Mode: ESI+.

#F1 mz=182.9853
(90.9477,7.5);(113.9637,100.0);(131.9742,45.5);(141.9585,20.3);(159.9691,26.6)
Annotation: Likely inorganic or metal-containing ion. Observed at 14.5 min.

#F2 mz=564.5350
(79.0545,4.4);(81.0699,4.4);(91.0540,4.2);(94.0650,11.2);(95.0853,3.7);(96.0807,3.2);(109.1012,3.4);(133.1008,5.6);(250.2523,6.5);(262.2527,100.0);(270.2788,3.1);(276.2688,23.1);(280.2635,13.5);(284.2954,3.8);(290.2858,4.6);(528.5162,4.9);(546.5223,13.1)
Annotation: Tentatively the lipid Cer 36:2;O2 (C36H69NO3, [M+H]+). Observed at 11.8 min.
Annotated peaks: m/z 546.5223 C36H68NO2+ (H2O lost) | m/z 528.5162 C36H66NO+ (2 H2O lost) | m/z 280.2635 C18H34NO+ | m/z 276.2688 C19H34N+ | m/z 262.2527 C18H32N+ | m/z 250.2523 C17H32N+ | m/z 133.1008 C10H13+ | m/z 94.0650 C6H8N+ | m/z 91.0540 C7H7+ | m/z 81.0699 C6H9+ | m/z 79.0545 C6H7+

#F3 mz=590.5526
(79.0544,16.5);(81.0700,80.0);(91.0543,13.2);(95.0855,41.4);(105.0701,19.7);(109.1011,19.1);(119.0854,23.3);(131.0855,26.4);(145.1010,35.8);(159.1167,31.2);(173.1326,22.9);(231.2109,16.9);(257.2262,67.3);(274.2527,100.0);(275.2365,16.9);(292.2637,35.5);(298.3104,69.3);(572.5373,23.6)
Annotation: Probably Cer 38:3;O2, C38H71NO3, as [M+H]+. This scan alone may not settle the call. Observed at 12.2 min.
Annotated peaks: m/z 572.5373 C38H70NO2+ (H2O lost) | m/z 298.3104 C19H40NO+ | m/z 292.2637 C19H34NO+ | m/z 275.2365 C19H31O+ | m/z 274.2527 C19H32N+ | m/z 257.2262 C19H29+ | m/z 231.2109 C17H27+ | m/z 173.1326 C13H17+ | m/z 159.1167 C12H15+ | m/z 145.1010 C11H13+ | m/z 131.0855 C10H11+ | m/z 119.0854 C9H11+ | m/z 109.1011 C8H13+ | m/z 105.0701 C8H9+ | m/z 95.0855 C7H11+ | m/z 91.0543 C7H7+ | m/z 81.0700 C6H9+ | m/z 79.0544 C6H7+

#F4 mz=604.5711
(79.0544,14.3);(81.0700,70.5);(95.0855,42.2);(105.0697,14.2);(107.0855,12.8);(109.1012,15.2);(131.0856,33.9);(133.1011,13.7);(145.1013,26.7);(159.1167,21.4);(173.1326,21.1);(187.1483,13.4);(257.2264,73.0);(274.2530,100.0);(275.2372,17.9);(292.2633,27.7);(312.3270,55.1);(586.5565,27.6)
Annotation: Fragments with one fitting formula: 173.1326 C13H17+, 159.1167 C12H15+, 145.1013 C11H13+, 133.1011 C10H13+, 131.0856 C10H11+, 109.1012 C8H13+, 107.0855 C8H11+, 105.0697 C8H9+, 95.0855 C7H11+, 81.0700 C6H9+, 79.0544 C6H7+. Observed at 13.0 min.

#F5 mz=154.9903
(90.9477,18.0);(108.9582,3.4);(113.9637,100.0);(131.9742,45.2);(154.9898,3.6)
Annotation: Likely inorganic or metal-containing ion. Observed at 14.0 min.

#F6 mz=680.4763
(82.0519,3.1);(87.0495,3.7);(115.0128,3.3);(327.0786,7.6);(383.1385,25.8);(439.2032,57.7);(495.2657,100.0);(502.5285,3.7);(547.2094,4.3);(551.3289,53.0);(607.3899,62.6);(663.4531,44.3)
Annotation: [M+NH4]+ of C42H63O4P, probably Tris(2,4-di-tert-butylphenyl)phosphate, CC(C)(C)c1ccc(OP(=O)(Oc2ccc(C(C)(C)C)cc2C(C)(C)C)Oc2ccc(C(C)(C)C)cc2C(C)(C)C)c(C(C)(C)C)c1. Observed at 11.9 min.
Ranked candidates for C42H63O4P [M+NH4]+: Tris(2,4-di-tert-butylphenyl)phosphate, CC(C)(C)c1ccc(OP(=O)(Oc2ccc(C(C)(C)C)cc2C(C)(C)C)Oc2ccc(C(C)(C)C)cc2C(C)(C)C)c(C(C)(C)C)c1: 0.84 | not listed: 0.16
Annotated peaks: m/z 663.4531 C42H64O4P+ (NH3 lost) | m/z 607.3899 C38H56O4P+ (C4H11N lost) | m/z 551.3289 C34H48O4P+ (C8H19N lost) | m/z 495.2657 C30H40O4P+ (C12H27N lost) | m/z 439.2032 C26H32O4P+ | m/z 383.1385 C22H24O4P+

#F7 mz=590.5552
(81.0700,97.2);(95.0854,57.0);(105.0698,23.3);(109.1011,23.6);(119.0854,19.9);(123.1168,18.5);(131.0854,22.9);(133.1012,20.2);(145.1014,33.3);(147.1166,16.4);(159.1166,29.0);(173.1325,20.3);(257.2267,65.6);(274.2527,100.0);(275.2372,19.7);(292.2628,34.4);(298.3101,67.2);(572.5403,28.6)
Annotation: Fragments with one fitting formula: 173.1325 C13H17+, 159.1166 C12H15+, 147.1166 C11H15+, 145.1014 C11H13+, 133.1012 C10H13+, 131.0854 C10H11+, 123.1168 C9H15+, 119.0854 C9H11+, 109.1011 C8H13+, 105.0698 C8H9+, 95.0854 C7H11+, 81.0700 C6H9+. Observed at 12.2 min.

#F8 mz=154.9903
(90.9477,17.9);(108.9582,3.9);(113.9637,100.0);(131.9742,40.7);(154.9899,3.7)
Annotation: Likely inorganic or metal-containing ion. Observed at 13.9 min.

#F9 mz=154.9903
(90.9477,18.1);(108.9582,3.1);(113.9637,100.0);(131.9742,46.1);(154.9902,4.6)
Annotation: Likely inorganic or metal-containing ion. Observed at 13.9 min.

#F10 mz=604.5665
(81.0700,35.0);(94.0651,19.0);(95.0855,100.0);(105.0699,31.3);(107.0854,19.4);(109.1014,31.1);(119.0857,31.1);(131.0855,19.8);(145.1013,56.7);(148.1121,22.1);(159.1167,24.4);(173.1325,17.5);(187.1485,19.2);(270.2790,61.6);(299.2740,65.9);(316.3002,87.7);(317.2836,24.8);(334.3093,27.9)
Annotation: Ion formula probably C39H74NO3+. Observed at 12.6 min.
Annotated peaks: m/z 334.3093 C22H40NO+ | m/z 317.2836 C22H37O+ | m/z 316.3002 C22H38N+ | m/z 299.2740 C22H35+ | m/z 270.2790 C17H36NO+ | m/z 187.1485 C14H19+ | m/z 173.1325 C13H17+ | m/z 159.1167 C12H15+ | m/z 148.1121 C10H14N+ | m/z 145.1013 C11H13+ | m/z 131.0855 C10H11+ | m/z 119.0857 C9H11+ | m/z 109.1014 C8H13+ | m/z 107.0854 C8H11+ | m/z 105.0699 C8H9+ | m/z 95.0855 C7H11+ | m/z 94.0651 C6H8N+ | m/z 81.0700 C6H9+

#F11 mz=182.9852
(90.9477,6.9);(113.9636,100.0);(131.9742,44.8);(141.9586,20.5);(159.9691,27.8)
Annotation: Likely inorganic or metal-containing ion. Observed at 14.4 min.

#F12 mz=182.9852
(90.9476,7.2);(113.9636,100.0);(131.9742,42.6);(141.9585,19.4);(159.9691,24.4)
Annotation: Likely inorganic or metal-containing ion. Observed at 14.1 min.

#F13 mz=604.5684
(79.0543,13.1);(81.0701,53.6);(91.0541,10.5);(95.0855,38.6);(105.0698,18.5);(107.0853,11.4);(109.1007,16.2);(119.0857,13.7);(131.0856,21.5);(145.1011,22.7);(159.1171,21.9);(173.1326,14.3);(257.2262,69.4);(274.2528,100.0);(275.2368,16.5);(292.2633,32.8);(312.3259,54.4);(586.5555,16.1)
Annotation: Neutral losses: H2O to 586.5555. Tentative formulas, best first: C39H74NO3+ (100% of fragment height). Top candidate: [M+H]+ of C39H73NO3. Under C39H74NO3+: main product ions: 586.5555 C39H72NO2+, 312.3259 C20H42NO+, 292.2633 C19H34NO+, 275.2368 C19H31O+, 274.2528 C19H32N+, 257.2262 C19H29+, 173.1326 C13H17+, 159.1171 C12H15+, 145.1011 C11H13+, 131.0856 C10H11+, 119.0857 C9H11+, 109.1007 C8H13+, 107.0853 C8H11+, 105.0698 C8H9+, 95.0855 C7H11+, 91.0541 C7H7+, 81.0701 C6H9+, 79.0543 C6H7+. Observed at 13.0 min.

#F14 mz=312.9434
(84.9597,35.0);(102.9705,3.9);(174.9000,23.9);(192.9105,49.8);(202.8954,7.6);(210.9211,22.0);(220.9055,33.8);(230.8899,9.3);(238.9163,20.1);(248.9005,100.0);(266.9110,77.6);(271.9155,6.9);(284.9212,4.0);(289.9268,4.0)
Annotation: Likely inorganic or metal-containing ion. Observed at 13.9 min.

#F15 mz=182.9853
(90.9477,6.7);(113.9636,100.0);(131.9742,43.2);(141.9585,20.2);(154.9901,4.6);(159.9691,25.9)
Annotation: Likely inorganic or metal-containing ion. Observed at 13.9 min.

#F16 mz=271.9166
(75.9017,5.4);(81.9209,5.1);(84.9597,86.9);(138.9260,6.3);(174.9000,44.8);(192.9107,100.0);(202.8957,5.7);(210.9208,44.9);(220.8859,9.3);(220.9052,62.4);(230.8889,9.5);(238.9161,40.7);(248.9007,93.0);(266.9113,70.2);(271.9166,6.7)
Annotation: Likely inorganic or metal-containing ion. Observed at 13.9 min.

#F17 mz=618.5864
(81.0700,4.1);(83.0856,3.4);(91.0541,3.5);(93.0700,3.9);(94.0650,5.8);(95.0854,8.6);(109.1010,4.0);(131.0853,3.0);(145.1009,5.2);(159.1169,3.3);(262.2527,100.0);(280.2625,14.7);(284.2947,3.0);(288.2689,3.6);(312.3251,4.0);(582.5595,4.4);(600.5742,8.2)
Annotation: Tentatively the lipid Cer 40:3;O2 (C40H75NO3, [M+H]+). Observed at 13.6 min.
Annotated peaks: m/z 600.5742 C40H74NO2+ (H2O lost) | m/z 582.5595 C40H72NO+ (2 H2O lost) | m/z 280.2625 C18H34NO+ | m/z 262.2527 C18H32N+ | m/z 145.1009 C11H13+ | m/z 95.0854 C7H11+ | m/z 94.0650 C6H8N+ | m/z 81.0700 C6H9+

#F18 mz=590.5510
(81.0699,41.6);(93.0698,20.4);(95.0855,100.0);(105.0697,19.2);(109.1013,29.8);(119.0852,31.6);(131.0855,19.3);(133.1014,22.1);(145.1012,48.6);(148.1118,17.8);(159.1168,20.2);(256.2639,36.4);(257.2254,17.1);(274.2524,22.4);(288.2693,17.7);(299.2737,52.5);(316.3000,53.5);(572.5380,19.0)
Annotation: Probably Cer 38:3;O2, C38H71NO3, as [M+H]+. Observed at 12.1 min.
Annotated peaks: m/z 572.5380 C38H70NO2+ (H2O lost) | m/z 316.3000 C22H38N+ | m/z 299.2737 C22H35+ | m/z 288.2693 C20H34N+ | m/z 274.2524 C19H32N+ | m/z 257.2254 C19H29+ | m/z 256.2639 C16H34NO+ | m/z 159.1168 C12H15+ | m/z 148.1118 C10H14N+ | m/z 145.1012 C11H13+ | m/z 133.1014 C10H13+ | m/z 131.0855 C10H11+ | m/z 119.0852 C9H11+ | m/z 109.1013 C8H13+ | m/z 105.0697 C8H9+ | m/z 95.0855 C7H11+ | m/z 93.0698 C7H9+ | m/z 81.0699 C6H9+

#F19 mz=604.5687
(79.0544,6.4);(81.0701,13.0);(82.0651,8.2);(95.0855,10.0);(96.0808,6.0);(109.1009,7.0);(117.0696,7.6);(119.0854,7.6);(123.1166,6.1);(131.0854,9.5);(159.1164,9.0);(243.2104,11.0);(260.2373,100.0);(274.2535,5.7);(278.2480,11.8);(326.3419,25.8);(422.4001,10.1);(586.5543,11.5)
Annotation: Tentative formulas, best first: C39H74NO3+ (100% of fragment height). Top candidate: [M+H]+ of C39H73NO3. Under C39H74NO3+: peaks explained: 586.5543 C39H72NO2+, 422.4001 C27H52NO2+, 326.3419 C21H44NO+, 278.2480 C18H32NO+, 274.2535 C19H32N+, 260.2373 C18H30N+, 243.2104 C18H27+, 159.1164 C12H15+, 131.0854 C10H11+, 123.1166 C9H15+, 119.0854 C9H11+, 117.0696 C9H9+, 109.1009 C8H13+, 96.0808 C6H10N+, 95.0855 C7H11+, 82.0651 C5H8N+, 81.0701 C6H9+, 79.0544 C6H7+. Observed at 13.1 min.

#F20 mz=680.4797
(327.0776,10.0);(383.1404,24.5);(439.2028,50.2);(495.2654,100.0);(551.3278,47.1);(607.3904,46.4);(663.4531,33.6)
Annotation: [M+NH4]+ of C42H63O4P, probably Tris(2,4-di-tert-butylphenyl)phosphate, CC(C)(C)c1ccc(OP(=O)(Oc2ccc(C(C)(C)C)cc2C(C)(C)C)Oc2ccc(C(C)(C)C)cc2C(C)(C)C)c(C(C)(C)C)c1. Observed at 11.8 min.
Ranked candidates for C42H63O4P [M+NH4]+: Tris(2,4-di-tert-butylphenyl)phosphate, CC(C)(C)c1ccc(OP(=O)(Oc2ccc(C(C)(C)C)cc2C(C)(C)C)Oc2ccc(C(C)(C)C)cc2C(C)(C)C)c(C(C)(C)C)c1: 0.84 | not listed: 0.16
Annotated peaks: m/z 663.4531 C42H64O4P+ (NH3 lost) | m/z 607.3904 C38H56O4P+ (C4H11N lost) | m/z 551.3278 C34H48O4P+ (C8H19N lost) | m/z 495.2654 C30H40O4P+ (C12H27N lost) | m/z 439.2028 C26H32O4P+ | m/z 383.1404 C22H24O4P+ | m/z 327.0776 C18H16O4P+

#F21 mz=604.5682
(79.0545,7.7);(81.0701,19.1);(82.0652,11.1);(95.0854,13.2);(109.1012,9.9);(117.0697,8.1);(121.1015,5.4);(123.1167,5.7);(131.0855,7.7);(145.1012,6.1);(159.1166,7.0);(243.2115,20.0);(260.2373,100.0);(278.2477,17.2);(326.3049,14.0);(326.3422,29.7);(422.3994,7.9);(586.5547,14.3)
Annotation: Tentative formulas, best first: C39H74NO3+ (100% of fragment height). Top candidate: [M+H]+ of C39H73NO3. Under C39H74NO3+: assigned ions: 586.5547 C39H72NO2+, 422.3994 C27H52NO2+, 326.3422 C21H44NO+, 326.3049 C20H40NO2+, 278.2477 C18H32NO+, 260.2373 C18H30N+, 243.2115 C18H27+, 159.1166 C12H15+, 145.1012 C11H13+, 131.0855 C10H11+, 123.1167 C9H15+, 121.1015 C9H13+, 117.0697 C9H9+, 109.1012 C8H13+, 95.0854 C7H11+, 82.0652 C5H8N+, 81.0701 C6H9+, 79.0545 C6H7+. Observed at 13.2 min.

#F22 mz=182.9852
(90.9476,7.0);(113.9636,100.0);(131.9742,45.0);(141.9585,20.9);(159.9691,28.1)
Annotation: Likely inorganic or metal-containing ion. Observed at 14.3 min.

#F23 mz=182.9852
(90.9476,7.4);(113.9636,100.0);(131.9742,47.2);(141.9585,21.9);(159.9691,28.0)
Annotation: Likely inorganic or metal-containing ion. Observed at 14.0 min.

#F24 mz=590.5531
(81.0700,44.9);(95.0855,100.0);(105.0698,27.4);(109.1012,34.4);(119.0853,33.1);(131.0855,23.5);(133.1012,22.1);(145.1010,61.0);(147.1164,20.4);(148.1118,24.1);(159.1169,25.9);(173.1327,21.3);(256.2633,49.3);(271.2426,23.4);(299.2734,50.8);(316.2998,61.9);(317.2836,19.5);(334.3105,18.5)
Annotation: Probably Cer 38:3;O2, C38H71NO3, as [M+H]+. Observed at 12.1 min.
Annotated peaks: m/z 334.3105 C22H40NO+ | m/z 317.2836 C22H37O+ | m/z 316.2998 C22H38N+ | m/z 299.2734 C22H35+ | m/z 271.2426 C20H31+ | m/z 256.2633 C16H34NO+ | m/z 173.1327 C13H17+ | m/z 159.1169 C12H15+ | m/z 148.1118 C10H14N+ | m/z 147.1164 C11H15+ | m/z 145.1010 C11H13+ | m/z 133.1012 C10H13+ | m/z 131.0855 C10H11+ | m/z 119.0853 C9H11+ | m/z 109.1012 C8H13+ | m/z 105.0698 C8H9+ | m/z 95.0855 C7H11+ | m/z 81.0700 C6H9+

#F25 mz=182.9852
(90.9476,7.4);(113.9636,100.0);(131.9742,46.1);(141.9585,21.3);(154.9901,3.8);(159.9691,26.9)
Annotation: Likely inorganic or metal-containing ion. Observed at 13.9 min.

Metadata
Organism: Tunicata
Instrument: 6545 Q-TOF LC/MS
Preparation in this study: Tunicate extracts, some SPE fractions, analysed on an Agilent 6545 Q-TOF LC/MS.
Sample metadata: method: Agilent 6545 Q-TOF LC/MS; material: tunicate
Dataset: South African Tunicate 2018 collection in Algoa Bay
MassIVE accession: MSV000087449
